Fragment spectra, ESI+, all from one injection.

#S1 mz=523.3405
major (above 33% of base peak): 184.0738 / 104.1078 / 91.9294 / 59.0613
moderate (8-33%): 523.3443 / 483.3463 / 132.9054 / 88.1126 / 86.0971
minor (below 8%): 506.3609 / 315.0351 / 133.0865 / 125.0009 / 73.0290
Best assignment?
Small ions: 104.1078 C5H14NO+, 88.1126 C5H14N+, 86.0971 C5H12N+, 73.0290 C3H5O2+, 59.0613 C2H7N2+. Retention 9.5 min.

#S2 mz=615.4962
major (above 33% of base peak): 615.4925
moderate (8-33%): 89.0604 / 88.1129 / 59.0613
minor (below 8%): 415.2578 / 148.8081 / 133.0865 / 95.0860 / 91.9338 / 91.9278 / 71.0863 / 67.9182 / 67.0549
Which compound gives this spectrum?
Small ions: 95.0860 C7H11+, 89.0604 C4H9O2+, 88.1129 C5H14N+, 71.0863 C5H11+, 67.0549 C5H7+, 59.0613 C2H7N2+. Tentative formulas, best first: C34H67N2O7+ (75% of fragment height). Retention 13.6 min.

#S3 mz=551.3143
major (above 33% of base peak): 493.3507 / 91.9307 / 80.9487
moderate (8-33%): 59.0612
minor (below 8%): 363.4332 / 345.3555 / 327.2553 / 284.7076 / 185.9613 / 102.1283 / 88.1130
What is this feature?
Small ions: 102.1283 C6H16N+, 59.0612 C2H7N2+. Retention 8.6 min.

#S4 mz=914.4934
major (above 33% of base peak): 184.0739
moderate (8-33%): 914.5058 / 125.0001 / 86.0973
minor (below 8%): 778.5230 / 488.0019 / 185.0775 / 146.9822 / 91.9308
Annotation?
Likely formula C48H78NO11P ([M+K]+, ion C48H78KNO11P+). Retention 11.6 min.
Peaks: 86.0973: C5H12N+ | 914.5058: C48H78KNO11P+ (precursor)

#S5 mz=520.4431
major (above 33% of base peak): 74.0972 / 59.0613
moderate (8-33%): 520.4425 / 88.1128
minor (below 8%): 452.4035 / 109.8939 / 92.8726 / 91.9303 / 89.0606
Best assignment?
Small ions: 88.1128 C5H14N+, 74.0972 C4H12N+, 59.0613 C2H7N2+. Retention 9.3 min.

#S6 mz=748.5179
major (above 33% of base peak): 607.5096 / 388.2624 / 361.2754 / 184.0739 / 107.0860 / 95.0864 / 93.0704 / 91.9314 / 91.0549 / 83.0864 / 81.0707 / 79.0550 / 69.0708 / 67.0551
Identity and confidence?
Small ions: 107.0860 C8H11+, 95.0864 C7H11+, 93.0704 C7H9+, 91.0549 C7H7+, 83.0864 C6H11+, 81.0707 C6H9+, 79.0550 C6H7+, 69.0708 C5H9+, 67.0551 C5H7+. Retention 12.4 min.

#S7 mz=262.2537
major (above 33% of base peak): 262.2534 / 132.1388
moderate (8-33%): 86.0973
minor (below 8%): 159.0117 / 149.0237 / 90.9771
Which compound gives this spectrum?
Small ions: 86.0973 C5H12N+. Retention 7.4 min.

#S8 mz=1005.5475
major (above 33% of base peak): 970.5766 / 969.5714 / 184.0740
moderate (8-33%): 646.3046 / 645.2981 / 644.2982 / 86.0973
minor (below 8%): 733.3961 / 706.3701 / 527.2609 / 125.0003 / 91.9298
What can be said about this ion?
Mass differences fit HCl to 969.5714. Small ions: 86.0973 C5H12N+. Retention 6.7 min.

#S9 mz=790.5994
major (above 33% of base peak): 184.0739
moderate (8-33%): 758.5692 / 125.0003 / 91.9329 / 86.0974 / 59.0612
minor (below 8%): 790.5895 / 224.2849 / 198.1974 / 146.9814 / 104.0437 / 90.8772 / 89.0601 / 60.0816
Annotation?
Small ions: 86.0974 C5H12N+, 59.0612 C2H7N2+. Retention 11.8 min.

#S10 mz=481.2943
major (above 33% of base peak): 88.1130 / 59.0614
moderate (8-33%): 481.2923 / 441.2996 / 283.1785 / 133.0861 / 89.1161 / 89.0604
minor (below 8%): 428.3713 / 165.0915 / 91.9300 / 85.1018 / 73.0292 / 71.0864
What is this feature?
Tentative composition C25H46KO6+. This ion alone may not settle the call. Much of the strong signal is not assigned to this ion. Retention 7.0 min.

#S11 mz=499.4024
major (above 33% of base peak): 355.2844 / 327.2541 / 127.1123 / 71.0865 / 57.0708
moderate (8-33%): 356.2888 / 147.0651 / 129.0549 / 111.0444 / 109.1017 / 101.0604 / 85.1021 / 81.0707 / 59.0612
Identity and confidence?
Likely formula C29H54O6 ([M+H]+, ion C29H55O6+). Likely class: Glycerolipids. Retention 10.6 min.
Peaks: 57.0708: C4H9+ | 71.0865: C5H11+ | 81.0707: C6H9+ | 85.1021: C6H13+ | 101.0604: C5H9O2+ | 109.1017: C8H13+ | 111.0444: C6H7O2+ | 127.1123: C8H15O+ | 129.0549: C6H9O3+ | 147.0651: C6H11O4+ | 327.2541: C19H35O4+ (loss of C10H20O2) | 355.2844: C21H39O4+ (loss of C8H16O2)

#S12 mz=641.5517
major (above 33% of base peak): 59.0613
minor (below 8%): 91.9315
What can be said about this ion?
Tentative composition C37H73N2O6+. This ion alone may not settle the call. Retention 13.5 min.
Peaks: 59.0613: C2H7N2+

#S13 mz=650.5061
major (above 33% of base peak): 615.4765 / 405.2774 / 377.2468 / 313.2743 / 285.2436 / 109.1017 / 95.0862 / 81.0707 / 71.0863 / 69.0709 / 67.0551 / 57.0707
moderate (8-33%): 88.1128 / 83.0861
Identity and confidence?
Small ions: 109.1017 C8H13+, 95.0862 C7H11+, 88.1128 C5H14N+, 83.0861 C6H11+, 81.0707 C6H9+, 71.0863 C5H11+, 69.0709 C5H9+, 67.0551 C5H7+, 57.0707 C4H9+. Retention 12.7 min.

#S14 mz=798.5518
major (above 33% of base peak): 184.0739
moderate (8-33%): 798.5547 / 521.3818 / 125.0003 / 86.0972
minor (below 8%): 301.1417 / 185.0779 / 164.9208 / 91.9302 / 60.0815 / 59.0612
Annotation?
Small ions: 86.0972 C5H12N+, 60.0815 C3H10N+. Retention 10.6 min.

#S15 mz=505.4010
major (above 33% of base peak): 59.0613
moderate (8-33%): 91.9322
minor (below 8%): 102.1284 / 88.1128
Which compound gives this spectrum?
Tentative composition C30H53N2O4+. This ion alone may not settle the call. Retention 7.5 min.
Peaks: 59.0613: C2H7N2+ | 88.1128: C5H14N+

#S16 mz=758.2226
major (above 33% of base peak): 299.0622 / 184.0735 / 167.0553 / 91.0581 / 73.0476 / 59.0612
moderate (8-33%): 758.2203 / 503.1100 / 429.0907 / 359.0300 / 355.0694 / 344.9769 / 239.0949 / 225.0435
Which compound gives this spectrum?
Likely siloxane background ion. Retention 9.8 min.

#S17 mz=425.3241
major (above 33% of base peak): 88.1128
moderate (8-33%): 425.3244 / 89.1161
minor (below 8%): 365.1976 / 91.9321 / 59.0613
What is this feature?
Small ions: 88.1128 C5H14N+. Retention 7.7 min.

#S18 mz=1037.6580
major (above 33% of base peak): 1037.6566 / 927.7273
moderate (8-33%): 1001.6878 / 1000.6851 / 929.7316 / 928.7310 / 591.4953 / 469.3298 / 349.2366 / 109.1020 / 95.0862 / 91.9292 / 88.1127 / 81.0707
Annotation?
Mass differences fit HCl to 1001.6878. Small ions: 109.1020 C8H13+, 95.0862 C7H11+, 88.1127 C5H14N+, 81.0707 C6H9+. Retention 14.0 min.

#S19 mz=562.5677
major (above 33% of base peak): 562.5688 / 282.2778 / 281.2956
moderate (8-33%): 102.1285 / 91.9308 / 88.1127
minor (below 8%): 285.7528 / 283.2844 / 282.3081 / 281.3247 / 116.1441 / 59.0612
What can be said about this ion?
Small ions: 102.1285 C6H16N+, 88.1127 C5H14N+. Retention 11.4 min.

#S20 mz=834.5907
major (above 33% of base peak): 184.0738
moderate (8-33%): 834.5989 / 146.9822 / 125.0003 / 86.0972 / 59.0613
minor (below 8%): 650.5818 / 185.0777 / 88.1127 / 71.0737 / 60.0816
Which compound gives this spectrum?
Small ions: 88.1127 C5H14N+, 86.0972 C5H12N+, 59.0613 C2H7N2+. Retention 13.9 min.

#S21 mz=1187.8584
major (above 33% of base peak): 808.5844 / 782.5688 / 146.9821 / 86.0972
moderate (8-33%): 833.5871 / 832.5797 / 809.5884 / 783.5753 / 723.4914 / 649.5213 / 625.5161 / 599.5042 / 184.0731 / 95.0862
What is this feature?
Small ions: 95.0862 C7H11+, 86.0972 C5H12N+. Retention 13.0 min.

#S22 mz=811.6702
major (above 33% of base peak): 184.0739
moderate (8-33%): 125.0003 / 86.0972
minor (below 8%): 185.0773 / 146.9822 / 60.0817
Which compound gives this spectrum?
Probably SM 42:3;O2, C47H91N2O6P, as [M+H]+. Retention 13.8 min.
Peaks: 86.0972: C5H12N+ | 125.0003: C2H6O4P+ | 184.0739: C5H15NO4P+

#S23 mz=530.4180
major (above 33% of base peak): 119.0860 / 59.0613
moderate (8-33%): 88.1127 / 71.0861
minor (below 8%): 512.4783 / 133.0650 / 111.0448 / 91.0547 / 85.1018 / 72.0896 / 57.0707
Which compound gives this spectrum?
Small ions: 119.0860 C9H11+, 88.1127 C5H14N+, 85.1018 C6H13+, 71.0861 C5H11+, 59.0613 C2H7N2+. Retention 5.4 min.

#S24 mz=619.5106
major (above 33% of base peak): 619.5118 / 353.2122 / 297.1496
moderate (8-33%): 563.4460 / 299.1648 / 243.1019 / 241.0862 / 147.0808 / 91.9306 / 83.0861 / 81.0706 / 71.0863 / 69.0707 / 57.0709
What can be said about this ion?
Small ions: 83.0861 C6H11+, 81.0706 C6H9+, 71.0863 C5H11+, 69.0707 C5H9+, 57.0709 C4H9+. Tentative formulas, best first: C42H67O3+ (94% of fragment height). Retention 12.6 min.

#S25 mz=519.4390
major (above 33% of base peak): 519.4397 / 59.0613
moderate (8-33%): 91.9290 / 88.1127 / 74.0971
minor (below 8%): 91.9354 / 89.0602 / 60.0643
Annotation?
The ion is C31H60NaO4+. This ion alone may not settle the call. Much of the strong signal is not assigned to this ion. Retention 11.0 min.

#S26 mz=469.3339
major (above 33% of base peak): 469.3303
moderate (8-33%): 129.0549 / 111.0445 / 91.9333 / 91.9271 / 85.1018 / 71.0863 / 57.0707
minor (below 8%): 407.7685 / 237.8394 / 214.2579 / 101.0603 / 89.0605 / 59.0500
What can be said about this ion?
Small ions: 89.0605 C4H9O2+, 85.1018 C6H13+, 71.0863 C5H11+, 59.0500 C3H7O+, 57.0707 C4H9+. Retention 10.6 min.

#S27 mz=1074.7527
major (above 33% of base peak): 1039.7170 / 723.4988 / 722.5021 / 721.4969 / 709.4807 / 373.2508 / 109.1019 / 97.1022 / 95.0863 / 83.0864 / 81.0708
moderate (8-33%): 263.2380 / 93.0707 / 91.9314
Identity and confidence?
Mass differences fit H2O + NH3 to 1039.7170. Small ions: 109.1019 C8H13+, 97.1022 C7H13+, 95.0863 C7H11+, 93.0707 C7H9+, 83.0864 C6H11+, 81.0708 C6H9+. Retention 13.6 min.

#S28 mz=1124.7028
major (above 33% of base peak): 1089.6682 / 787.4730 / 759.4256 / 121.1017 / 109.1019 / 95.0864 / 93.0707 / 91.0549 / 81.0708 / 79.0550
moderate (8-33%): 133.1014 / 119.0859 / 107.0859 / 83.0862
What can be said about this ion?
Mass differences fit H2O + NH3 to 1089.6682. Small ions: 121.1017 C9H13+, 119.0859 C9H11+, 109.1019 C8H13+, 107.0859 C8H11+, 95.0864 C7H11+, 93.0707 C7H9+, 91.0549 C7H7+, 83.0862 C6H11+, 81.0708 C6H9+, 79.0550 C6H7+. Retention 13.4 min.

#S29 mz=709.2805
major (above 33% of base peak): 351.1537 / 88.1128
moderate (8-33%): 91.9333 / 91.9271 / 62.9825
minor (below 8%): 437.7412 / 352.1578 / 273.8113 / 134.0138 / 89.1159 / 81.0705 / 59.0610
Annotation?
Small ions: 88.1128 C5H14N+, 81.0705 C6H9+. Retention 6.7 min.

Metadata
Organism: Homo sapiens
MS platform: Q-Exactive
Preparation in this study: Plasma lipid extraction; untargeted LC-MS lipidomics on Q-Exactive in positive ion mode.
Material: plasma
Method: positive mode LC-MS, Q-Exactive
Clinical group: early-stage lung cancer
Data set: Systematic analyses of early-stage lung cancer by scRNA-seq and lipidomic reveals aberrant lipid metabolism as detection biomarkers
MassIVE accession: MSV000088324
